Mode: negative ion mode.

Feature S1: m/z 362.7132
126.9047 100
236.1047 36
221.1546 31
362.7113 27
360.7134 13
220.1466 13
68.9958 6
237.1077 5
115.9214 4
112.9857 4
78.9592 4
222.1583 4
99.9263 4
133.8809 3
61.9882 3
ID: Likely inorganic or metal-containing ion. A better scan would help confirm this. Estimated probability 0.78. Observed at 587 s. CE 40.

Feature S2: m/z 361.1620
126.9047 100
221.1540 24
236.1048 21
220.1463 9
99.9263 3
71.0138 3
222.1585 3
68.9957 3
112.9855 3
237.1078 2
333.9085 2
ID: Composition C18H26NaO6-; not identified further. This ion alone may not settle the call. Much of the strong signal is not assigned to this ion. The spectrum may be mixed. Observed at 587 s. CE 40.

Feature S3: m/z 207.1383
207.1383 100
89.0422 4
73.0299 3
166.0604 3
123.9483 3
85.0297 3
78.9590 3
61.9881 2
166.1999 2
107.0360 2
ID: Best ion formula, uncertain: C13H19O2-. Observed at 588 s. CE 40.

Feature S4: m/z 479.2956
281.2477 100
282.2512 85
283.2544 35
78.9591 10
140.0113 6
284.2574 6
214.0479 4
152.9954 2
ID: Composition C23H45NO7P-; not identified further. What was isolated is the M+1 isotope of that ion. Observed at 589 s. CE 40.

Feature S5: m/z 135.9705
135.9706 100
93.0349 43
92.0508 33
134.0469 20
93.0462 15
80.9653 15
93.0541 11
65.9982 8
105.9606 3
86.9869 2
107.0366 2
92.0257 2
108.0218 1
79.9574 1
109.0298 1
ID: Ion C2H2NO4S-, likely [M-H]- of C2H3NO4S; structure open. Observed at 590 s. CE 40.

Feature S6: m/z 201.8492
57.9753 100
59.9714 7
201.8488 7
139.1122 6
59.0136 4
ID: Likely inorganic or metal-containing ion. Estimated probability 0.80. The spectrum may be mixed. Observed at 592 s. CE 40.

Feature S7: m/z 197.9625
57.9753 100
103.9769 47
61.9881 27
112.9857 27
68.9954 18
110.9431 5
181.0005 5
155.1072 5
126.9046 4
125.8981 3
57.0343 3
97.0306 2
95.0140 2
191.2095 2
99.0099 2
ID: Likely inorganic or metal-containing ion. Estimated probability 0.80. Observed at 593 s. CE 40.

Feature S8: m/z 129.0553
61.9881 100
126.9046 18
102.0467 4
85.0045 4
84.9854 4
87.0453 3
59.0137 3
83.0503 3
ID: Composition C6H9O3-; not identified further. Much of the strong signal is not assigned to this ion. The spectrum may be mixed. Observed at 594 s. CE 40.

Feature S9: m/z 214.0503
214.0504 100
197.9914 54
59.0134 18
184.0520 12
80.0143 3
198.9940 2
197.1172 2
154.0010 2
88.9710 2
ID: Ion C12H8NO3-, likely [M-H]- of C12H9NO3; structure open. Observed at 596 s. CE 40.

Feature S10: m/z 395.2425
59.0135 100 C2H3O2- acetate or sugar cross-ring ion
135.0660 23 C5H11O4-
277.1797 18 C17H25O3- loss of C5H10O3
87.0454 5 C4H7O2-
278.1830 4
61.9883 4
96.9606 3
ID: Likely CC(C)(C)c1cc(CCC(=O)OCC(CO)(CO)CO)cc(C(C)(C)C)c1O (C22H36O6, [M-H]-). Estimated probability 0.72. Observed at 598 s. CE 40.
Possible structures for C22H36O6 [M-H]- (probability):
  0.72 CC(C)(C)c1cc(CCC(=O)OCC(CO)(CO)CO)cc(C(C)(C)C)c1O
  0.03 CCCCc1cc(CCC(=O)OCC(CO)(CO)CO)cc(CCCC)c1O
  0.25 none of these

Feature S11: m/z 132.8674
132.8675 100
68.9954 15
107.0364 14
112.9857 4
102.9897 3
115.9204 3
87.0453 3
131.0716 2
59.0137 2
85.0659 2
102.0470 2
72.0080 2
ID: No confident match or formula. Observed at 599 s. CE 40.

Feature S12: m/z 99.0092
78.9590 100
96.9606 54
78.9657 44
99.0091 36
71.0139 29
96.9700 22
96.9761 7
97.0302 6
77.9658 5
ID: Likely inorganic or metal-containing ion. Estimated probability 0.80. The spectrum may be mixed. Observed at 600 s. CE 40.

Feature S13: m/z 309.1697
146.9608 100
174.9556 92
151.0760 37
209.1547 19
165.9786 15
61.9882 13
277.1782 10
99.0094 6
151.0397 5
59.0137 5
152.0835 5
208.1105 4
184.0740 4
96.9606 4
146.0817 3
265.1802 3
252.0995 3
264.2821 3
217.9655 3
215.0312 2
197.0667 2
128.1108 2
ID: Best ion formula, uncertain: C17H25O5-. Much of the strong signal is not assigned to this ion. Observed at 601 s. CE 40.

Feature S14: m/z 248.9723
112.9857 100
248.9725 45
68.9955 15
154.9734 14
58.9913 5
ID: Likely inorganic or metal-containing ion. Estimated probability 0.80. The spectrum may be mixed. Observed at 602 s. CE 40.

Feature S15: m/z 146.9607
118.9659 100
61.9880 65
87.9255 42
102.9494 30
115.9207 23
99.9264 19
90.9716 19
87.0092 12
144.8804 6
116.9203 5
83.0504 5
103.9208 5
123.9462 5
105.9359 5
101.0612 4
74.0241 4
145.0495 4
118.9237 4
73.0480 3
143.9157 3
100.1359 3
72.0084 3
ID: Likely inorganic or metal-containing ion. Estimated probability 0.80. The spectrum may be mixed. Observed at 602 s. CE 40.

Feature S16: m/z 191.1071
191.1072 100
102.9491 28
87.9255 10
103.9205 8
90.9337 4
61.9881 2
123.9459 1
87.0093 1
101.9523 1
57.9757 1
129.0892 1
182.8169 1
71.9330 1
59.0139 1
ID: Best ion formula, uncertain: C12H15O2-. Observed at 603 s. CE 40.

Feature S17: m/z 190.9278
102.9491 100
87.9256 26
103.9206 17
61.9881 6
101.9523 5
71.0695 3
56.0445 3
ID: Likely inorganic or metal-containing ion. Estimated probability 0.80. The spectrum may be mixed. Observed at 604 s. CE 40.

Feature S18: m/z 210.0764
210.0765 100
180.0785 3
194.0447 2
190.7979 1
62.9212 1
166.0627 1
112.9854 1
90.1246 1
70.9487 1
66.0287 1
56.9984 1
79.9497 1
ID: Best ion formula, uncertain: C10H12NO4-. Observed at 606 s. CE 40.

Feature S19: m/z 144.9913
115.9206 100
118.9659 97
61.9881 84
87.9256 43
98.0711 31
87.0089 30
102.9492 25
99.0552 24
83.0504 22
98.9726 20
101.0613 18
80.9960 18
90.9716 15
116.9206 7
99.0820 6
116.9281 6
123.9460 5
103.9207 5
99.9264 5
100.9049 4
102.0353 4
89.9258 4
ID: No annotation. The spectrum may be mixed. Observed at 608 s. CE 40.

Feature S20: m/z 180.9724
112.9856 100 C2F3O2- loss of CHNaO2
68.9955 67 CF3- loss of C2HNaO4
86.9865 19 CHFNaO2- loss of C2F2O2
178.8416 15
ID: Likely Trifluoroacetic acid, O=C(O)C(F)(F)F (C2HF3O2, [M-H+HCOONa]-). Likely class: Carboxylic acids and derivatives. This ion alone may not settle the call. Estimated probability 0.75. The spectrum may be mixed. Observed at 608 s. CE 40.

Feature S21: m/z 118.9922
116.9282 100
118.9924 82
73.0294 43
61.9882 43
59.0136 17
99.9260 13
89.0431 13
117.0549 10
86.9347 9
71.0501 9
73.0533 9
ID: Unknown. The spectrum may be mixed. Observed at 609 s. CE 40.

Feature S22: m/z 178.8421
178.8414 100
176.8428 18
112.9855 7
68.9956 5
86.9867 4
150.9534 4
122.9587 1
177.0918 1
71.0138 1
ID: Likely inorganic or metal-containing ion. Estimated probability 0.80. Observed at 611 s. CE 40.

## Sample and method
Source: Caenorhabditis elegans
Treatment: heat shock
Fraction: 4.5-5 min
Method: negative mode
Sample: fractionation: fraction 4.5-5 min
Dataset: Heatshock response of C. elegans using IROA (II)
